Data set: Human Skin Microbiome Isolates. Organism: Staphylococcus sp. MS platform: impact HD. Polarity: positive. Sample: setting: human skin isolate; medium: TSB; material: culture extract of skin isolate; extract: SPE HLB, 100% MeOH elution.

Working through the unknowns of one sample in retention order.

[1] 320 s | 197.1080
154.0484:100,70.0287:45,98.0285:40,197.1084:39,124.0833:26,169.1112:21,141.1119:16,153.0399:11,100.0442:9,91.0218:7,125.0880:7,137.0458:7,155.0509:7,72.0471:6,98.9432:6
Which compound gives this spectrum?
No annotation.

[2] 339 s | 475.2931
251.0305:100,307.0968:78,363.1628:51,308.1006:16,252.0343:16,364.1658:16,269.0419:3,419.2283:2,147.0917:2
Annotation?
Best ion formula, uncertain: C26H35N8O+. This ion alone may not settle the call. Much of the strong signal is not assigned to this ion.

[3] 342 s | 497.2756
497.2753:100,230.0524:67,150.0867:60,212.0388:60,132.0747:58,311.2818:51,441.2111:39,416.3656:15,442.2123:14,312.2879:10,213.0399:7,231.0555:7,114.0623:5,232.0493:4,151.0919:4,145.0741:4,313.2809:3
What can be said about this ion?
Best ion formula, uncertain: C26H34N8NaO+. This scan alone may not settle the call.

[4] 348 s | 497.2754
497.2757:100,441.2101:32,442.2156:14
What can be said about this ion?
Best ion formula, uncertain: C27H37N4O5+. This scan alone may not settle the call.

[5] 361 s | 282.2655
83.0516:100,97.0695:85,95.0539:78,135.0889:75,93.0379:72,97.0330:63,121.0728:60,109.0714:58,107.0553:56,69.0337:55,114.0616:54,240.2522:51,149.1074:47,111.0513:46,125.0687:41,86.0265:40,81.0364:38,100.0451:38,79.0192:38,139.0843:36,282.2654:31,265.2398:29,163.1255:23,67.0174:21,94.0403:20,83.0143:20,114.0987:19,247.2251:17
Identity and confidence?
Low-mass fragments fit 69.0337 C4H5O+, 67.0174 C4H3O+.

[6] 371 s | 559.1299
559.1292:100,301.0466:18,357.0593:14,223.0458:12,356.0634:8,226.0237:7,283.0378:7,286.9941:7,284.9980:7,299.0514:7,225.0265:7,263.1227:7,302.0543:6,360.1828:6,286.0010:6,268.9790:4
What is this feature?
Best ion formula, uncertain: C26H25ClN6NaO3S+. This scan alone may not settle the call.
Fragment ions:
226.0237 = C8H10ClNNaO3+
286.9941 = C10H5ClN4NaO3+
302.0543 = C15H9N3NaO3+
360.1828 = C21H22N5O+
559.1292 = C26H25ClN6NaO3S+ (precursor)
Chance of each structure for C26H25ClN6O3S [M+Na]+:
8% N#CCCN(C1CCCC1)S(=O)(=O)c1ccc(Nc2ncc3c(n2)-c2ccc(Cl)cc2NC(=O)C3)cc1
3% [C-]#[N+]CCN(C1CCCC1)S(=O)(=O)c1ccc(Nc2ncc3c(n2)-c2ccc(Cl)cc2NC(=O)C3)cc1
89% not listed

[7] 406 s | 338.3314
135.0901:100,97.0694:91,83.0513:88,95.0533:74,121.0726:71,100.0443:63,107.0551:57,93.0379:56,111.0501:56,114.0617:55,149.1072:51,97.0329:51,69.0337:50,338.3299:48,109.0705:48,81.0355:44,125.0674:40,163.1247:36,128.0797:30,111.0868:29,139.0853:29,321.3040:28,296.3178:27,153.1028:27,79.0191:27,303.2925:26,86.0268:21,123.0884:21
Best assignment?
Mass differences fit NH3 to 321.3040, H2O + NH3 to 303.2925. Low-mass fragments fit 69.0337 C4H5O+.

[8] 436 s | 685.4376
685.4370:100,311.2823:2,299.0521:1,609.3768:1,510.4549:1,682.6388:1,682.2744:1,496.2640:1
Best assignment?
Best ion formula, uncertain: C37H67O7P2+. This scan alone may not settle the call.

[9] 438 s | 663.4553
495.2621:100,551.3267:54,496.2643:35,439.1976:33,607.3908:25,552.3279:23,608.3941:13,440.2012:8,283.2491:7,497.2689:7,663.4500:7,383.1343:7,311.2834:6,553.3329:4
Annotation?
Ion formula C42H64O4P+; adduct and structure open. This scan alone may not settle the call.

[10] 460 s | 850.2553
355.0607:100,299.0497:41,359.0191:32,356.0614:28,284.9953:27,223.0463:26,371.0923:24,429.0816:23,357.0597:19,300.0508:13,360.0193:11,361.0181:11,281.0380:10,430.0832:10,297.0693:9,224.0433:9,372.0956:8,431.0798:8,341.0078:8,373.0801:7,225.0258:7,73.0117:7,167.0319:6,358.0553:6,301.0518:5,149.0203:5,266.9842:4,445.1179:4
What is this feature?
Best ion formula, uncertain: C42H44NO18+. This ion alone may not settle the call.
Fragment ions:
284.9953 = C6H7NO12+•
357.0597 = C18H13O8+
358.0553 = C17H12NO8+
360.0193 = C12H10NO12+
361.0181 = C16H9O10+
371.0923 = C23H15O5+
429.0816 = C21H17O10+
445.1179 = C15H25O15+

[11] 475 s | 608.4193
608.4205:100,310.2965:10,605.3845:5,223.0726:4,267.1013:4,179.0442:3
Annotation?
Best ion formula, uncertain: C31H64NO6P2+. This scan alone may not settle the call.

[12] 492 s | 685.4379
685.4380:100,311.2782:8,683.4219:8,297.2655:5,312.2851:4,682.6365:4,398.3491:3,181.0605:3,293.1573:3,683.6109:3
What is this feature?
Ion formula C42H63NaO4P+; adduct and structure open. This ion alone may not settle the call.

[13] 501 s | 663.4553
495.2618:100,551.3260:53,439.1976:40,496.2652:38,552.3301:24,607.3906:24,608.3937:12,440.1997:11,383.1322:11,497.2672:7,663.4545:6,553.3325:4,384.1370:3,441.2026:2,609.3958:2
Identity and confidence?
Ion formula C42H64O4P+; adduct and structure open. This scan alone may not settle the call.

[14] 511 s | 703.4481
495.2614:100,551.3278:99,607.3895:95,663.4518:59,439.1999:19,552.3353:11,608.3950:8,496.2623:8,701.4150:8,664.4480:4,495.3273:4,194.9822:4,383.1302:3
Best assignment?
Best ion formula, uncertain: C42H65NaO5P+.
Fragment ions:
439.1999 = C24H33NaO4P+

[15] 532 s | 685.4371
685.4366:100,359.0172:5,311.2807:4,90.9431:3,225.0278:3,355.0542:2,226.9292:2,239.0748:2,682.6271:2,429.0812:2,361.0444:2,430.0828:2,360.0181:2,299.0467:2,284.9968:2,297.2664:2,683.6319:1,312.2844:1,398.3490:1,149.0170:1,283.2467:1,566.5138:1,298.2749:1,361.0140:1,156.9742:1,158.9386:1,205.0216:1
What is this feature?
Ion formula C42H63NaO4P+; adduct and structure open. This ion alone may not settle the call.

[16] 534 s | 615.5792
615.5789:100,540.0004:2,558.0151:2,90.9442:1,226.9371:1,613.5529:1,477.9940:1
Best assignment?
Best ion formula, uncertain: C38H76N2NaO2+. This scan alone may not settle the call.

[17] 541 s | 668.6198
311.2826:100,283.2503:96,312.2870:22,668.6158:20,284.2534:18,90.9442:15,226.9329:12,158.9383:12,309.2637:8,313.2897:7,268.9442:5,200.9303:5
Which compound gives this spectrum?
Best ion formula, uncertain: C41H82NO5+. This spectrum alone may not be enough to confirm it.

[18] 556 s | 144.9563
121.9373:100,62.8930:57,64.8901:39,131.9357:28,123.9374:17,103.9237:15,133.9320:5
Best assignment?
Reads as inorganic or metal-containing ion.

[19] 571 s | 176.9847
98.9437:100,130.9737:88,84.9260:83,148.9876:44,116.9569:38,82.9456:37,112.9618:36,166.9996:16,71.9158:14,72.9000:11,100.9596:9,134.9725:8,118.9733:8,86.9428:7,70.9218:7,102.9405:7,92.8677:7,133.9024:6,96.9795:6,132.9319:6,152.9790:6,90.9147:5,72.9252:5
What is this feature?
Reads as inorganic or metal-containing ion.
